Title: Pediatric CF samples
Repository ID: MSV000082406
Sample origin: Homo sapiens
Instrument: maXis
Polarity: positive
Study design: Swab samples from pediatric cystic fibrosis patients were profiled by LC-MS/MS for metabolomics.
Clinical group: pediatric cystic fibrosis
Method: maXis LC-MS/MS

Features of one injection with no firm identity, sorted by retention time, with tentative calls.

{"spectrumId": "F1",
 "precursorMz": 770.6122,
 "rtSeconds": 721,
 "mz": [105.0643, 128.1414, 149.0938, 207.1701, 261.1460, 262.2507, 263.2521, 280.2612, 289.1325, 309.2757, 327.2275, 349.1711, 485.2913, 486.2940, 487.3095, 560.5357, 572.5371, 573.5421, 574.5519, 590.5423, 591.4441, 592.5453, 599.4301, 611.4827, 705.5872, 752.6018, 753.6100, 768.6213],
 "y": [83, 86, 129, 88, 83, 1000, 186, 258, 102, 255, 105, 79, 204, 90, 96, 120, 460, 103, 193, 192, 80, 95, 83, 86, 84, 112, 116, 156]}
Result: The ion is C44H84NO9+.

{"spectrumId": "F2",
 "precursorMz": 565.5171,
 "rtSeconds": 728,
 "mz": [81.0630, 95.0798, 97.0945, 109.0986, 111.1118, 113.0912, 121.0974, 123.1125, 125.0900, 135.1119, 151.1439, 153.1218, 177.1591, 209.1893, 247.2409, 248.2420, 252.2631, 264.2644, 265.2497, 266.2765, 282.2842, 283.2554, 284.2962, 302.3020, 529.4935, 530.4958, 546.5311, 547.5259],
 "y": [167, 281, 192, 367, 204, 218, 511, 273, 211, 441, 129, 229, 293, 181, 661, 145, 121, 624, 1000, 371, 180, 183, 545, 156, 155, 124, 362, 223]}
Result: Ion formula probably C36H69O4+. Much of the strong signal is not assigned to this ion.

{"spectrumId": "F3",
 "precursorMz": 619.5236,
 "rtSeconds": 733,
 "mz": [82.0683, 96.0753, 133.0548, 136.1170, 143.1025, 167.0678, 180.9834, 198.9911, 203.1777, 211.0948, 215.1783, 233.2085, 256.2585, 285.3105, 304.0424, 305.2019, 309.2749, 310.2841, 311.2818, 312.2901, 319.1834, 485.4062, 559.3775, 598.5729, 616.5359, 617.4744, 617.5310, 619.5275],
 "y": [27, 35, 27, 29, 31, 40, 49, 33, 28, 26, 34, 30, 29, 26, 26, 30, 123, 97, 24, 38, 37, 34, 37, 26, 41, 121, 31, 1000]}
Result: Ion formula probably C37H72NaO5+. This ion alone may not settle the call.

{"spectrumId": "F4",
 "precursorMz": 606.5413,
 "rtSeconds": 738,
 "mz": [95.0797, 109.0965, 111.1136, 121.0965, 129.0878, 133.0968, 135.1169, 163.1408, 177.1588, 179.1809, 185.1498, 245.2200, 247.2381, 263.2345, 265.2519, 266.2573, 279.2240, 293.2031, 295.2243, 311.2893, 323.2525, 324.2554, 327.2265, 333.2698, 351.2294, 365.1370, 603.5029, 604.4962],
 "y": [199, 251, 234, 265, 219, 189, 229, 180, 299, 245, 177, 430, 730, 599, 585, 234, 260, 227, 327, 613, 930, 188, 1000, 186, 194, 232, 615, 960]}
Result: Ion formula probably C38H72NO4+. This ion alone may not settle the call.

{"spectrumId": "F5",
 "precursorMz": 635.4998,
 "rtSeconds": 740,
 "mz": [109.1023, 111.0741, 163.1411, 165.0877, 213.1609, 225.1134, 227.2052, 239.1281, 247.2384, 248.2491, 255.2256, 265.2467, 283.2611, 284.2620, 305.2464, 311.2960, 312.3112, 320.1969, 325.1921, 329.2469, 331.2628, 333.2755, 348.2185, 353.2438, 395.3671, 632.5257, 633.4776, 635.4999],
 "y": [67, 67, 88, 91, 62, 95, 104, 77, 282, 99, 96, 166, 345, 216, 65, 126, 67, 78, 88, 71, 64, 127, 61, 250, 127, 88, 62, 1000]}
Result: Ion formula probably C40H68NaO4+. A better scan would help confirm this.
Peak formulas, by exact mass: 165.0877 C8H14NaO2+ | 239.1281 C13H19O4+ | 283.2611 C18H35O2+ | 305.2464 C20H33O2+ | 320.1969 C19H28O4+• | 329.2469 C22H33O2+ | 331.2628 C22H35O2+ | 333.2755 C20H38NaO2+ | 353.2438 C22H34NaO2+ | 395.3671 C29H47+ | 635.4999 C40H68NaO4+ precursor

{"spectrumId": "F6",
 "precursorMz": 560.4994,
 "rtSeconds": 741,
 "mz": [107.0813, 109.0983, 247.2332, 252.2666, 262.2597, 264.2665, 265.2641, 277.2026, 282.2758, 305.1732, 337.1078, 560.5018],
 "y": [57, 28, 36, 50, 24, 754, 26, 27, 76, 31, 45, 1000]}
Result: Probably Cer 34:1;O2, C34H67NO3, as [M+Na]+. This ion alone may not settle the call.
Peak formulas, by exact mass: 252.2666 C17H34N+ | 560.5018 C34H67NNaO3+ precursor

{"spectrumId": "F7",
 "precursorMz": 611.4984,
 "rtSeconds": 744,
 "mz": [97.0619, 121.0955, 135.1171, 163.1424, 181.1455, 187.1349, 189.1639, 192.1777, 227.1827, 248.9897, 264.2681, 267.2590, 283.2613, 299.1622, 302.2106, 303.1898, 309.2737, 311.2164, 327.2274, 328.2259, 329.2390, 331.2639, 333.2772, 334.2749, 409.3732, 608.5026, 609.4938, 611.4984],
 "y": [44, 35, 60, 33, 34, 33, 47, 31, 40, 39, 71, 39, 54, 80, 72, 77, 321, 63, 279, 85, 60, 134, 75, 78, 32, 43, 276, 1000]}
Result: Ion formula probably C38H68NaO4+. A better scan would help confirm this.

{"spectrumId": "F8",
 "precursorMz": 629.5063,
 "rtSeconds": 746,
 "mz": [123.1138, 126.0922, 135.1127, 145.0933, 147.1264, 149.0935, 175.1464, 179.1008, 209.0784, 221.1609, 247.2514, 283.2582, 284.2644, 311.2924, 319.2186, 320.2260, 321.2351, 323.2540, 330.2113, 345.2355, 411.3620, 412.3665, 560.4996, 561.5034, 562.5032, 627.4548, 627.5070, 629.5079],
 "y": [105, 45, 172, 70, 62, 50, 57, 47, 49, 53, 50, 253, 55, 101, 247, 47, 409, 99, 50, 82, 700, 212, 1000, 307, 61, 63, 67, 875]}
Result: Ion formula probably C38H70NaO5+. This ion alone may not settle the call.

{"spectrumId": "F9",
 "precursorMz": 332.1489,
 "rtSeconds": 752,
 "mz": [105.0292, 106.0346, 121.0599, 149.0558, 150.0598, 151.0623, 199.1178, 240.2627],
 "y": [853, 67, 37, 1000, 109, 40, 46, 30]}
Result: The ion is C18H22NO5+. A better scan would help confirm this. Much of the strong signal is not assigned to this ion.

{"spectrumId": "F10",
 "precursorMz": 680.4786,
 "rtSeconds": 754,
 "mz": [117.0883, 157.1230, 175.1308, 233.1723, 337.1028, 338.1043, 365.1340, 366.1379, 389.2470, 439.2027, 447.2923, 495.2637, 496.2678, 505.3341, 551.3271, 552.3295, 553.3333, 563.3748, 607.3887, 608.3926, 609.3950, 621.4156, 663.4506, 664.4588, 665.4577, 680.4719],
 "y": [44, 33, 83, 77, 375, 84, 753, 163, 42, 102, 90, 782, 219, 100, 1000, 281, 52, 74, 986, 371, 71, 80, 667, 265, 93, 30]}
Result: Likely Tris(2,4-di-tert-butylphenyl)phosphate, CC(C)(C)c1ccc(OP(=O)(Oc2ccc(C(C)(C)C)cc2C(C)(C)C)Oc2ccc(C(C)(C)C)cc2C(C)(C)C)c(C(C)(C)C)c1 (C42H63O4P, [M+NH4]+). Class: Organic phosphoric acids and derivatives. A better scan would help confirm this.
Ranked candidates for C42H63O4P [M+NH4]+: 75% Tris(2,4-di-tert-butylphenyl)phosphate, CC(C)(C)c1ccc(OP(=O)(Oc2ccc(C(C)(C)C)cc2C(C)(C)C)Oc2ccc(C(C)(C)C)cc2C(C)(C)C)c(C(C)(C)C)c1 | 25% none of these
Peak formulas, by exact mass: 439.2027 C26H32O4P+ | 495.2637 C30H40O4P+ | 551.3271 C34H48O4P+ | 607.3887 C38H56O4P+ (loss of C4H11N) | 663.4506 C42H64O4P+ (loss of NH3) | 664.4588 C42H65O4P+• | 680.4719 C42H67NO4P+ precursor

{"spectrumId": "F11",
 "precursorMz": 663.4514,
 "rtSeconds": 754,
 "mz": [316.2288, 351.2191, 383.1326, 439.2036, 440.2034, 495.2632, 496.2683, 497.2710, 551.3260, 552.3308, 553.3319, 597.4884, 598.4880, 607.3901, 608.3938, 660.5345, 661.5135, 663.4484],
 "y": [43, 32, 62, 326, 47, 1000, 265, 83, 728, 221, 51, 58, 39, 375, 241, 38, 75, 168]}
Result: Likely Tris(2,4-di-tert-butylphenyl)phosphate, CC(C)(C)c1ccc(OP(=O)(Oc2ccc(C(C)(C)C)cc2C(C)(C)C)Oc2ccc(C(C)(C)C)cc2C(C)(C)C)c(C(C)(C)C)c1 (C42H63O4P, [M+H]+). Class: Organic phosphoric acids and derivatives.
Ranked candidates for C42H63O4P [M+H]+: 82% Tris(2,4-di-tert-butylphenyl)phosphate, CC(C)(C)c1ccc(OP(=O)(Oc2ccc(C(C)(C)C)cc2C(C)(C)C)Oc2ccc(C(C)(C)C)cc2C(C)(C)C)c(C(C)(C)C)c1 | 18% none of these
Peak formulas, by exact mass: 439.2036 C26H32O4P+ | 495.2632 C30H40O4P+ | 551.3260 C34H48O4P+ | 607.3901 C38H56O4P+ (loss of C4H8) | 663.4484 C42H64O4P+ precursor

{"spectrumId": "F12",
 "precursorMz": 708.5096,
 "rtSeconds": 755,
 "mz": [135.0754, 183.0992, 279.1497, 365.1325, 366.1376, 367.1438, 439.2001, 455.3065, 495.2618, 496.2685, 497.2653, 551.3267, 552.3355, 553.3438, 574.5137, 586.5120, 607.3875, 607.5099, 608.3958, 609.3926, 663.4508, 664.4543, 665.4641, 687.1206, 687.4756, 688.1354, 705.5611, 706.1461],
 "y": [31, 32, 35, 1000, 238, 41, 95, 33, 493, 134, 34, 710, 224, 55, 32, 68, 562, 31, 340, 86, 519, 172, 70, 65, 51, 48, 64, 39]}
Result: Neutral losses: C2H7N to 663.4508. Candidate ion formulas, none certain: C44H71NO4P+ (score 0.09, explains 83%). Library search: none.

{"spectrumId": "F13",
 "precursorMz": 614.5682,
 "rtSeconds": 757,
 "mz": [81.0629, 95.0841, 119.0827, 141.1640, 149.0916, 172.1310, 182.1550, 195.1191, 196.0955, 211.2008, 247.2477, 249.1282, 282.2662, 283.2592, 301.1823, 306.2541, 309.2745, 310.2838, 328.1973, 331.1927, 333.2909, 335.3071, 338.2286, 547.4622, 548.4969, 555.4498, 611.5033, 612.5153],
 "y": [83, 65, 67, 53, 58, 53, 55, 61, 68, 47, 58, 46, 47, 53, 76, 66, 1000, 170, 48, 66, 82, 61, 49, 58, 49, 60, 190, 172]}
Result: Ion formula probably C37H76NO5+. Much of the strong signal is not assigned to this ion.

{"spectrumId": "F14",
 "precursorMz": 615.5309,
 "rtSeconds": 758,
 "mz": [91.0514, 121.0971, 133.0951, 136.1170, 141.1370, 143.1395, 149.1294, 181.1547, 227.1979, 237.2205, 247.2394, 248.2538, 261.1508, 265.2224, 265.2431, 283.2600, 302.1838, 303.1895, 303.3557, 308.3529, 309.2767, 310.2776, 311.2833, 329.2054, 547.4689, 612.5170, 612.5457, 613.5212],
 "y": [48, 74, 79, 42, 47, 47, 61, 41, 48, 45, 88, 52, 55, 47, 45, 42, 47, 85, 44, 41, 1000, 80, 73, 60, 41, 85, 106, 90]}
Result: Ion formula probably C38H72NaO4+.
Ranked candidates for C38H72O4 [M+Na]+: 19% 2-[(Z)-octadec-9-enoyl]oxyethyl octadecanoate, CCCCCCCCC=CCCCCCCCC(=O)OCCOC(=O)CCCCCCCCCCCCCCCCC | 13% ethyl (E)-18-octadecanoyloxyoctadec-9-enoate, CCCCCCCCCCCCCCCCCC(=O)OCCCCCCCCC=CCCCCCCCC(=O)OCC | 68% none of these
Peak formulas, by exact mass: 237.2205 C16H29O+ | 547.4689 C33H64NaO4+ (loss of C5H8)

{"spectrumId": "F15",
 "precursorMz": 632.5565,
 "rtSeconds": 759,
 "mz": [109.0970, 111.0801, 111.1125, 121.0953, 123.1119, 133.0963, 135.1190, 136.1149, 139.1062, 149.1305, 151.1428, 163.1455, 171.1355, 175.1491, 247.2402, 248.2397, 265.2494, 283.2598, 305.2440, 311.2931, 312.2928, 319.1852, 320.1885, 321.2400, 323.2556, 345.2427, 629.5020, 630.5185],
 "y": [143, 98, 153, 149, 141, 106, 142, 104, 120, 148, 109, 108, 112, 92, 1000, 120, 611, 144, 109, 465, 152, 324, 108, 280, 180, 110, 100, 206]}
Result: Ion formula probably C40H74NO4+.

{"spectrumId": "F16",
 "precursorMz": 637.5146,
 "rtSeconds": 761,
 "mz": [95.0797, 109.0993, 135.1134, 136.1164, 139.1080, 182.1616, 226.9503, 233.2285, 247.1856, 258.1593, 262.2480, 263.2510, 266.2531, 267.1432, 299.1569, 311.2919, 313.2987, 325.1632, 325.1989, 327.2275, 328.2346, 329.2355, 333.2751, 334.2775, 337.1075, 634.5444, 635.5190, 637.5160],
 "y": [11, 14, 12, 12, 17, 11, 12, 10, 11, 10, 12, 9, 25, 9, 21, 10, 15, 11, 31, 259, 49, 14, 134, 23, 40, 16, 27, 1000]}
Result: Likely formula C40H70O4 ([M+Na]+, ion C40H70NaO4+).
Ranked candidates for C40H70O4 [M+Na]+: 6% CCCCCC=CCC=CCC=CCC=CCCCC(=O)OC(CCCCCCCCCC)CCCCCCCCC(=O)O | 6% CCCCCC=CCC=CCC=CCC=CCCCC(=O)OC(CCCCC)CCCCCCCCCCCCCC(=O)O | 5% CCCCCC=CCC=CCC=CCC=CCCCC(=O)OC(CCCCCCCCC)CCCCCCCCCC(=O)O | 5% CCCCCC=CCC=CCC=CCC=CCCCC(=O)OC(CCCCCCCC)CCCCCCCCCCC(=O)O | 4% CCCCCC=CCC=CCC=CCC=CCCCC(=O)OC(CCCCCCCCCCC)CCCCCCCC(=O)O | 74% none of these
Peak formulas, by exact mass: 139.1080 C7H16NaO+ | 327.2275 C20H32NaO2+ | 328.2346 C20H33NaO2+• | 333.2751 C20H38NaO2+ | 637.5160 C40H70NaO4+ precursor

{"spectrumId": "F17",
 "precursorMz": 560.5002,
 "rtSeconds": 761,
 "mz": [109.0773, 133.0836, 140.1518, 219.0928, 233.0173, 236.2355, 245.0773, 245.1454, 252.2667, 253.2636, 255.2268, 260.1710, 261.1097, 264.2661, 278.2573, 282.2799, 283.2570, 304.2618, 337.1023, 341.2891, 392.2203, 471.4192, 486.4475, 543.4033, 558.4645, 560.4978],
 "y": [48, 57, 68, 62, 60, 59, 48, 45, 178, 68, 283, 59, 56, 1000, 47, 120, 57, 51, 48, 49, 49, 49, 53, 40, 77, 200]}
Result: Ion formula probably C36H66NO3+.

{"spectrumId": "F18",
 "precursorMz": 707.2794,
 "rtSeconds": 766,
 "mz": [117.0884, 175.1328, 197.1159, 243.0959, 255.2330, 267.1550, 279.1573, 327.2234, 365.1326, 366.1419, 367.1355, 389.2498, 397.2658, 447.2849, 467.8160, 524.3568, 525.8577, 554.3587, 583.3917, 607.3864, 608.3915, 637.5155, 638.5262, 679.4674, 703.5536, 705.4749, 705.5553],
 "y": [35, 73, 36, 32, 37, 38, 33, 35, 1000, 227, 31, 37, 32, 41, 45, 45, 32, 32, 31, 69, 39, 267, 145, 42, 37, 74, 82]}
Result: Ion formula probably C40H44NaO10+. A better scan would help confirm this.
Peak formulas, by exact mass: 175.1328 C9H19O3+ | 365.1326 C29H17+ | 366.1419 C20H23NaO5+•

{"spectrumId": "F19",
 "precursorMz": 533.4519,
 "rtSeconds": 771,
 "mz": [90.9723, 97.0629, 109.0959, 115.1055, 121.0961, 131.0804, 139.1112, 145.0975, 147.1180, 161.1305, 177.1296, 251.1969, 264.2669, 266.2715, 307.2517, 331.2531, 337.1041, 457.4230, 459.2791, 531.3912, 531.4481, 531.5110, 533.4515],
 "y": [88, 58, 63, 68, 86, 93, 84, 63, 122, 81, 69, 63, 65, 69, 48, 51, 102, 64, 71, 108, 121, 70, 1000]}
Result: The ion is C32H62NaO4+. This ion alone may not settle the call.
